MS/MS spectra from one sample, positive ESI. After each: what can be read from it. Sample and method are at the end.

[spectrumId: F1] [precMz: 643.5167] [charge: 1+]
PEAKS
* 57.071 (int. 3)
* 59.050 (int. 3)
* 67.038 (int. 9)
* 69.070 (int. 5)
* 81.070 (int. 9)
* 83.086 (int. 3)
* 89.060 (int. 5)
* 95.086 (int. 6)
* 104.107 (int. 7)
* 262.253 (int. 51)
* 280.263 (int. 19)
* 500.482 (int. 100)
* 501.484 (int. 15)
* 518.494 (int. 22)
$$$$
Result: Assigned ions: 518.494 C34H64NO2+, 500.482 C34H62NO+. Tentatively CCCCCCCCCC=CCCC=CC(O)C(COP(=O)(O)CCN)NC(=O)CCCCCCCCCCCCCCC or a related isomer (C36H71N2O5P, [M+H]+). Estimated probability 0.52. Observed at 1963 s.
Possible structures for C36H71N2O5P [M+H]+ (probability): CCCCCCCCCC=CCCC=CC(O)C(COP(=O)(O)CCN)NC(=O)CCCCCCCCCCCCCCC, p=38%; not listed, p=62%

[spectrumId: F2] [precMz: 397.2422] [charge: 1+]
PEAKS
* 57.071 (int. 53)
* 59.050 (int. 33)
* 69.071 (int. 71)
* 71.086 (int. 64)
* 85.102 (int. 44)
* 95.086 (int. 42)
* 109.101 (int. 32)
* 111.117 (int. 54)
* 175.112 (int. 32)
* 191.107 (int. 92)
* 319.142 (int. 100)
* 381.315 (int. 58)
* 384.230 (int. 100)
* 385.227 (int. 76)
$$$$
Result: Small ions: 111.117 C8H15+, 95.086 C7H11+, 85.102 C6H13+, 71.086 C5H11+, 69.071 C5H9+. Observed at 1963 s.

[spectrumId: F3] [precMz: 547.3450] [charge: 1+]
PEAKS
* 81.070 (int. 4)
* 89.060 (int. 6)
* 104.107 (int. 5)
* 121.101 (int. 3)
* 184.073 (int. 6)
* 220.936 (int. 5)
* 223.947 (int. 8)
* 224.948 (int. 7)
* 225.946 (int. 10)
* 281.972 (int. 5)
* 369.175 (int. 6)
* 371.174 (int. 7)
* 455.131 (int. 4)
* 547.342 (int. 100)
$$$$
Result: Small ions: 121.101 C9H13+, 104.107 C5H14NO+, 89.060 C4H9O2+, 81.070 C6H9+. Commonly read as 104.107 (choline), 89.060 (polyethylene glycol unit), though other structures fit. Observed at 1964 s.

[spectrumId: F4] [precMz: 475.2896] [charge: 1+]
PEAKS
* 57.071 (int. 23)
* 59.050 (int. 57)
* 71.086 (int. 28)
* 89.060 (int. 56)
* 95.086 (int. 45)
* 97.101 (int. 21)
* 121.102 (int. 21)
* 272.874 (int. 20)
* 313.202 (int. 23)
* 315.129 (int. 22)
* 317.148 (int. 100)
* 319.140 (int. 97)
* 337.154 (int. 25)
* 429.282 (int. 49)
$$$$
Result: Small ions: 121.102 C9H13+, 97.101 C7H13+, 95.086 C7H11+, 89.060 C4H9O2+, 71.086 C5H11+. Commonly read as 89.060 (polyethylene glycol unit), though other structures fit. Observed at 1964 s.

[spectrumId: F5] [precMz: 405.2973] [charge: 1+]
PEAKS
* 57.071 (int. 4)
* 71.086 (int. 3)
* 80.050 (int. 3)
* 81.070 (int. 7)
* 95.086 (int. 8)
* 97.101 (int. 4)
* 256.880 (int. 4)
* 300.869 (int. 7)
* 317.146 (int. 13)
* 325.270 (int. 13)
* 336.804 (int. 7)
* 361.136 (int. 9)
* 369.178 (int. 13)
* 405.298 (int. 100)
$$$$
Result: Ion formula C23H42NaO4+; adduct and structure open. This ion alone may not settle the call. Observed at 1965 s.

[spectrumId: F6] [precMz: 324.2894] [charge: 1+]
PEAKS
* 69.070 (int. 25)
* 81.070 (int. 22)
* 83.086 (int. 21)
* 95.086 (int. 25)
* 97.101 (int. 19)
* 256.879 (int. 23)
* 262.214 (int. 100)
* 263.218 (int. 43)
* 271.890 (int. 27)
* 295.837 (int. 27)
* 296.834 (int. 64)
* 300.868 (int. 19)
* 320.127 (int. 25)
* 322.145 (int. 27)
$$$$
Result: Fragment formulas: 97.101 C7H13+, 95.086 C7H11+, 83.086 C6H11+, 81.070 C6H9+, 69.070 C5H9+. Best ion formula, uncertain: C20H38NO2+. Observed at 1966 s.

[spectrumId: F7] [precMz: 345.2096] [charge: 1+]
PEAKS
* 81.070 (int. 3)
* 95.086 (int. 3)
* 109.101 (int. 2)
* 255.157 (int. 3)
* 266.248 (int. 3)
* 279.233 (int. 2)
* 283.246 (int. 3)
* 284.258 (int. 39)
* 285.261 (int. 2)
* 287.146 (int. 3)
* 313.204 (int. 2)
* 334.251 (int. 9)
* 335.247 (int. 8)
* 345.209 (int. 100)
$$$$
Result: Small ions: 109.101 C8H13+, 95.086 C7H11+, 81.070 C6H9+. Observed at 1966 s.

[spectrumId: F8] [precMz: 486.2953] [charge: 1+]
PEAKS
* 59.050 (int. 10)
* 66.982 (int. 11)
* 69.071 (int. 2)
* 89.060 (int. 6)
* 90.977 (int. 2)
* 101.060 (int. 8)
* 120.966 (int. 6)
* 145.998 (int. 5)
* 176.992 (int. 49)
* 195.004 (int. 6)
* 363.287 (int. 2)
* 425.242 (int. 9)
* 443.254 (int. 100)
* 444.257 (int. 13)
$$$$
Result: Assigned ions: 443.254 C21H41NaO6P+, 176.992 C3H7NaO5P+, 59.050 C3H7O+. Likely the lipid LPE O-18:2 (C23H46NO6P, [M+Na]+). Estimated probability 0.87. Observed at 1966 s.

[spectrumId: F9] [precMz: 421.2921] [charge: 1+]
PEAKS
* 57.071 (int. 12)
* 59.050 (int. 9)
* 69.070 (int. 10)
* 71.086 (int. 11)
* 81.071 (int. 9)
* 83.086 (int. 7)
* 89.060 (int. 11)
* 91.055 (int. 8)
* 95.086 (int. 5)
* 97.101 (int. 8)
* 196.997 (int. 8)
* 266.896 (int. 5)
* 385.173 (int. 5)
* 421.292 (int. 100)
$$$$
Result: Small ions: 89.060 C4H9O2+, 71.086 C5H11+, 69.070 C5H9+, 59.050 C3H7O+, 57.071 C4H9+. Commonly read as 89.060 (polyethylene glycol unit), though other structures fit. Candidate ion formulas, none certain: C23H42NaO5+, score 0.10. Observed at 1966 s.

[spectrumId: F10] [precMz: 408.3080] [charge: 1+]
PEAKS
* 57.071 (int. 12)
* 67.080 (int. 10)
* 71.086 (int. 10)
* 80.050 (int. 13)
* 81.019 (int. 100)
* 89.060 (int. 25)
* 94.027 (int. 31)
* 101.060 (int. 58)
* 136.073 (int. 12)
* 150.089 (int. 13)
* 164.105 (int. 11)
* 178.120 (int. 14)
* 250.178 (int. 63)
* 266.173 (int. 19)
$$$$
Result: Small ions: 101.060 C5H9O2+, 89.060 C4H9O2+, 80.050 C5H6N+, 71.086 C5H11+. Commonly read as 89.060 (polyethylene glycol unit), though other structures fit. Observed at 1967 s.

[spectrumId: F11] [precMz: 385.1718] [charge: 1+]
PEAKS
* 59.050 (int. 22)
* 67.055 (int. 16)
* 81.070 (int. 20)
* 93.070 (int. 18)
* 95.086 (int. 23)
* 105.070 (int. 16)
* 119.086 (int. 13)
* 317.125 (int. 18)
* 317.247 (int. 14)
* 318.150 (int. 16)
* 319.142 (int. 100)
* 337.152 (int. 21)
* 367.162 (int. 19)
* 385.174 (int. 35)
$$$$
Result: Neutral losses: H2O to 367.162. Small ions: 105.070 C8H9+, 95.086 C7H11+, 93.070 C7H9+, 81.070 C6H9+, 67.055 C5H7+. Candidate ion formulas, none certain: C16H25N4O7+, score 0.22. Observed at 1967 s.

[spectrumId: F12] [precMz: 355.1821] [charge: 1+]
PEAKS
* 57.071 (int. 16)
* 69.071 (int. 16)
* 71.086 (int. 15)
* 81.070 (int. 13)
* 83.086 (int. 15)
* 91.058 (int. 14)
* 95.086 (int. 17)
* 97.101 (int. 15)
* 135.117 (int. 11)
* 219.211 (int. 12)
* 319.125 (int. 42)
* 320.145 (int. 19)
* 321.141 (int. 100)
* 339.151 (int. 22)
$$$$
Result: Neutral losses: H2O + NH3 to 320.145. Small ions: 97.101 C7H13+, 95.086 C7H11+, 83.086 C6H11+, 71.086 C5H11+, 69.071 C5H9+. Observed at 1967 s.

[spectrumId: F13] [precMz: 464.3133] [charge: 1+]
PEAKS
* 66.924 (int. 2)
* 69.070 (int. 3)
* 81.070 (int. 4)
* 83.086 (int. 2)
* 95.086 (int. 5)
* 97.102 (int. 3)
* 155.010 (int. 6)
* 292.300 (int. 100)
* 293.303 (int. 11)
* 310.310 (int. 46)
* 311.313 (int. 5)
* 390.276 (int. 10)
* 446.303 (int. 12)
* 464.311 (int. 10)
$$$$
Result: Fragments: 446.303 C23H45NO5P+, 155.010 C3H8O5P+, 95.086 C7H11+, 81.070 C6H9+. Likely formula C23H46NO6P ([M+H]+, ion C23H47NO6P+). Observed at 1967 s.

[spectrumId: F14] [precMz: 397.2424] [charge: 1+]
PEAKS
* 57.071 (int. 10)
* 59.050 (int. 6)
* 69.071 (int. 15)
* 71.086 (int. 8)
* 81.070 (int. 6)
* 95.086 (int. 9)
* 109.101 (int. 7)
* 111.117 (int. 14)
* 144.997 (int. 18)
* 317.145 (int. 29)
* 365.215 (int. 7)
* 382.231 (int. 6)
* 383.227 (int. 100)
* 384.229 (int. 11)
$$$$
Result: Small ions: 111.117 C8H15+, 109.101 C8H13+, 95.086 C7H11+, 71.086 C5H11+, 69.071 C5H9+. Observed at 1968 s.

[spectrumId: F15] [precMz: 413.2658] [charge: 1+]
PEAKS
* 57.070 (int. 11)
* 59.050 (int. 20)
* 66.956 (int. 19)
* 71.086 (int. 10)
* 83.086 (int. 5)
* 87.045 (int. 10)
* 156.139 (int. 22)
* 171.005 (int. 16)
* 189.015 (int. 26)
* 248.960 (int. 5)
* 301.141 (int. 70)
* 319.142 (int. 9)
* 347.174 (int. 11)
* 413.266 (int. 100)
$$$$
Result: Fragment formulas: 189.015 C8H6NaO4+, 71.086 C5H11+, 59.050 C3H7O+, 57.070 C4H9+. Likely formula C24H38O4 ([M+Na]+, ion C24H38NaO4+). Observed at 1968 s.

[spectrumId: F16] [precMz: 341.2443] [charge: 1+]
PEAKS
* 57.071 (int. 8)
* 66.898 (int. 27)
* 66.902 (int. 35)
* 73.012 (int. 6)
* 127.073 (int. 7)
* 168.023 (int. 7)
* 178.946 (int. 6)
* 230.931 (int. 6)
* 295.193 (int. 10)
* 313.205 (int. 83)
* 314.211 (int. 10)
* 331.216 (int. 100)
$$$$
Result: Best ion formula, uncertain: C21H34NaO2+. This ion alone may not settle the call. Observed at 1969 s.

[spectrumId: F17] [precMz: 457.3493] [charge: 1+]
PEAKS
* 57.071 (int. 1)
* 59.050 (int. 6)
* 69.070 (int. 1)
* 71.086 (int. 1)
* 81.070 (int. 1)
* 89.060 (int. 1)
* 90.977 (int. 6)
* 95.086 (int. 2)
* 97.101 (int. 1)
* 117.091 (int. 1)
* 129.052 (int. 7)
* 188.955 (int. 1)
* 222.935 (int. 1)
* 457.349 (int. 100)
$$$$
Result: Small ions: 95.086 C7H11+, 89.060 C4H9O2+, 81.070 C6H9+, 71.086 C5H11+, 69.070 C5H9+. Observed at 1969 s.

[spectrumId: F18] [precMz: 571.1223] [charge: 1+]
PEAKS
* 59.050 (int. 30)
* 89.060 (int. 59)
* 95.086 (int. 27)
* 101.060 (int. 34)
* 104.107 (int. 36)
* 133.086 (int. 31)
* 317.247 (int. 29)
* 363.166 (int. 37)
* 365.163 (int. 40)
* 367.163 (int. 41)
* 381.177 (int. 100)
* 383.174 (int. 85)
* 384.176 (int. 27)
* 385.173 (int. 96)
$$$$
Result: Small ions: 133.086 C6H13O3+, 104.107 C5H14NO+, 101.060 C5H9O2+, 95.086 C7H11+, 89.060 C4H9O2+. Commonly read as 133.086 (polyethylene glycol unit), 104.107 (choline), 89.060 (polyethylene glycol unit), though other structures fit. Observed at 1969 s.

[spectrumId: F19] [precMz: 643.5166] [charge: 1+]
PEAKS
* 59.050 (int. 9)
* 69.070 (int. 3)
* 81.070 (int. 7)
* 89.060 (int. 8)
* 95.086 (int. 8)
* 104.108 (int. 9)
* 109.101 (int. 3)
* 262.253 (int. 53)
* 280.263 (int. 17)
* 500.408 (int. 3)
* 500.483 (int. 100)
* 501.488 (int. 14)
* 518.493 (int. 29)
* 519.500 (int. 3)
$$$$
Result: Main product ions: 500.483 C34H62NO+, 262.253 C18H32N+, 104.108 C5H14NO+, 59.050 C3H7O+. Tentatively CCCCCCCCCC=CCCC=CC(O)C(COP(=O)(O)CCN)NC(=O)CCCCCCCCCCCCCCC or a related isomer (C36H71N2O5P, [M+H]+). Estimated probability 0.52. Observed at 1969 s.
Possible structures for C36H71N2O5P [M+H]+ (probability): CCCCCCCCCC=CCCC=CC(O)C(COP(=O)(O)CCN)NC(=O)CCCCCCCCCCCCCCC, p=38%; not listed, p=62%

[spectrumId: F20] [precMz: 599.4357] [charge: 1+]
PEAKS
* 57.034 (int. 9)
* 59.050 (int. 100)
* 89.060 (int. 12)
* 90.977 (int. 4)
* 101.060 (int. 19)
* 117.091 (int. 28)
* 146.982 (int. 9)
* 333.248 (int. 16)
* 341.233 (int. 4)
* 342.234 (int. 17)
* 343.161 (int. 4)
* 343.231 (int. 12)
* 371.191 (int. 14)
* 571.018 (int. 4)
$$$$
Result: Main product ions: 117.091 C6H13O2+, 59.050 C3H7O+. Tentatively CC(O)COC(C)COC(C)COC(C)COC(C)COCC(C)OCC(C)OCC(C)OCC(C)OCC(C)O or a related isomer (C30H62O11, [M+H]+). Class: Organooxygen compounds. Estimated probability 0.51. Observed at 1969 s.
Possible structures for C30H62O11 [M+H]+ (probability): PPG (10), CC(O)COC(C)COC(C)COC(C)COC(C)COC(C)COC(C)COC(C)COC(C)COC(C)CO, p=30%; CC(O)COC(C)COC(C)COC(C)COC(C)COCC(C)OCC(C)OCC(C)OCC(C)OCC(C)O, p=4%; not listed, p=66%

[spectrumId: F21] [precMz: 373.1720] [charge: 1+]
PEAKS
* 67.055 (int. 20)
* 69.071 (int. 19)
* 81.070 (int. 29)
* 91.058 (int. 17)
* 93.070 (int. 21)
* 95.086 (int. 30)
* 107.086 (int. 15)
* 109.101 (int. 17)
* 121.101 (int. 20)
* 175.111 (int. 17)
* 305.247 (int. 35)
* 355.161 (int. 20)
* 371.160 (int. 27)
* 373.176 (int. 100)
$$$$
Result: Small ions: 121.101 C9H13+, 95.086 C7H11+, 93.070 C7H9+, 81.070 C6H9+, 67.055 C5H7+. Observed at 1970 s.

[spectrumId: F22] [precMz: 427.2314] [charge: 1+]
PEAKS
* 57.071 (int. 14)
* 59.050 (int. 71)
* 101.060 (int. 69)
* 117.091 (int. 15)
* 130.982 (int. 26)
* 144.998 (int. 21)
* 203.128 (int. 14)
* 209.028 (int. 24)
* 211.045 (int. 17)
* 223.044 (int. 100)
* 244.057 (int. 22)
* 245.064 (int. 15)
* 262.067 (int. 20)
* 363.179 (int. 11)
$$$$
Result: Small ions: 117.091 C6H13O2+, 101.060 C5H9O2+, 57.071 C4H9+. Observed at 1970 s.

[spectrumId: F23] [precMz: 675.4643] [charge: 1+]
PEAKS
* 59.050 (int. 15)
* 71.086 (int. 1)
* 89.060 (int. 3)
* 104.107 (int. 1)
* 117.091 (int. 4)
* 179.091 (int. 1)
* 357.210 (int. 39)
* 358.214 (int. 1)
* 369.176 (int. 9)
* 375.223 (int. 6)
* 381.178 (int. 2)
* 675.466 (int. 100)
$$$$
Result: Small ions: 117.091 C6H13O2+, 89.060 C4H9O2+. Observed at 1970 s.

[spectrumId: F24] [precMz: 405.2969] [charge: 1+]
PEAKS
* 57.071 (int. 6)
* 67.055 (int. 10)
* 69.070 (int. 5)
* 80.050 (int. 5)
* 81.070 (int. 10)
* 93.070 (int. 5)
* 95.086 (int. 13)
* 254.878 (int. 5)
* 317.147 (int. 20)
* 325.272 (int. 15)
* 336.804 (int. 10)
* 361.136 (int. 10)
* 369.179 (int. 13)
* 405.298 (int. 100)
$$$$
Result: Ion formula C23H42NaO4+; adduct and structure open. Class: Glycerolipids. This ion alone may not settle the call. Estimated probability 0.97. Observed at 1971 s.

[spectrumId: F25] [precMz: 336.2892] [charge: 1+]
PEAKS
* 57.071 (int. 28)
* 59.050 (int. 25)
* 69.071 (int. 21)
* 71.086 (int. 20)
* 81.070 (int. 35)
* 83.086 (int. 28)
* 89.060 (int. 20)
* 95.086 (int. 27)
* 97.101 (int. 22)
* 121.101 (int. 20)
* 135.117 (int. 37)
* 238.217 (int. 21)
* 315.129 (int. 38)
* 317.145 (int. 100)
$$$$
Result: Fragments: 135.117 C10H15+, 95.086 C7H11+, 83.086 C6H11+, 81.070 C6H9+, 59.050 C3H7O+, 57.071 C4H9+. Best ion formula, uncertain: C21H38NO2+. Estimated probability 0.58. Observed at 1972 s.

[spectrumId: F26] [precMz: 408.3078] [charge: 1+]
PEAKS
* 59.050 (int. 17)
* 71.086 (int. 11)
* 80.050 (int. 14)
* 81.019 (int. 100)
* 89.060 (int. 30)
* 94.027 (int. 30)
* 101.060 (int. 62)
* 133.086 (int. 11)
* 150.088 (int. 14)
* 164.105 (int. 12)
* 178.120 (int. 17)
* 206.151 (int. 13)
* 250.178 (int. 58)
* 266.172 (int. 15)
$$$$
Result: Small ions: 133.086 C6H13O3+, 101.060 C5H9O2+, 89.060 C4H9O2+, 80.050 C5H6N+, 71.086 C5H11+. Commonly read as 89.060 (polyethylene glycol unit), though other structures fit. Observed at 1972 s.

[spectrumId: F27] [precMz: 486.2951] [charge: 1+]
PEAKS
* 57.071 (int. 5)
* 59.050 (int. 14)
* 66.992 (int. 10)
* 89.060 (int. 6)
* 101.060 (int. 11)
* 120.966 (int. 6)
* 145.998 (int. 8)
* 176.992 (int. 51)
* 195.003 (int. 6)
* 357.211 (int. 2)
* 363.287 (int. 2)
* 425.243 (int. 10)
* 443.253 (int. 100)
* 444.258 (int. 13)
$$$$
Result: Fragment formulas: 443.253 C21H41NaO6P+, 176.992 C3H7NaO5P+, 59.050 C3H7O+. Likely the lipid LPE O-18:2 (C23H46NO6P, [M+Na]+). Estimated probability 0.87. Observed at 1972 s.

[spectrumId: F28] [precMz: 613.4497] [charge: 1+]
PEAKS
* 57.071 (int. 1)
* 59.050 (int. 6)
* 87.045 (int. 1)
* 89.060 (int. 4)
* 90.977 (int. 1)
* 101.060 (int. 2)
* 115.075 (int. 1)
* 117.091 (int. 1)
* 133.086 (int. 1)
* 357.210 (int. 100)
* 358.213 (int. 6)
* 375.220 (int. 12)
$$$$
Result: Small ions: 59.050 C3H7O+. Candidate ion formulas, none certain: C35H65O6S+, score 0.10. Observed at 1972 s.

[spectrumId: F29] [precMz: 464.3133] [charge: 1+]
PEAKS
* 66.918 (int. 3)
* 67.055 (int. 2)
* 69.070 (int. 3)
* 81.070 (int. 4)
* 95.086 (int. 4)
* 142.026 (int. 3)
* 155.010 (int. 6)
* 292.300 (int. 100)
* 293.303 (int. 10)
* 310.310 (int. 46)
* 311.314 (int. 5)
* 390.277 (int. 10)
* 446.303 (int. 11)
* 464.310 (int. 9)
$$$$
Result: Peaks explained: 390.277 C20H41NO4P+, 155.010 C3H8O5P+. Likely formula C23H46NO6P ([M+H]+, ion C23H47NO6P+). Observed at 1973 s.

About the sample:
Organism or sample type: Bathymodiolus childressi
MS platform: Q Exactive
Preparation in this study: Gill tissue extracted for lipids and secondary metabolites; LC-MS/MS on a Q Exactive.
Sample metadata: material: gill tissue
Dataset: Bathymodiolus comp
